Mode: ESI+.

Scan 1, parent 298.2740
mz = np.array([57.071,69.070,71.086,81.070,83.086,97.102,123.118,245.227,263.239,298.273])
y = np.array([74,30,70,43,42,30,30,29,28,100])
Fragments with one fitting formula: 97.102 C7H13+, 83.086 C6H11+, 81.070 C6H9+, 69.070 C5H9+.

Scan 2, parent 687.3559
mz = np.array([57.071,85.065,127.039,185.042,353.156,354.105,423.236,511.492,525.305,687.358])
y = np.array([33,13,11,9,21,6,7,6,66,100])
assignment = ["C4H9+","C5H9O+","C6H7O3+","C6H10NaO5+","","","C21H36NaO7+","","C26H46NaO9+","precursor"]
Best ion formula, uncertain: C32H56NaO14+.

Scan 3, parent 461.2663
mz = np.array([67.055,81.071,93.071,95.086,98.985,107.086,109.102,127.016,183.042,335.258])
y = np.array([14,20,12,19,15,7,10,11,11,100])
assignment = ["C5H7+","C6H9+","C7H9+","C7H11+","H4O4P+","C8H11+","C8H13+","C2H8O4P+","C5H12O5P+",""]
The ion is C23H42O7P+. Likely class: Glycerophospholipids.
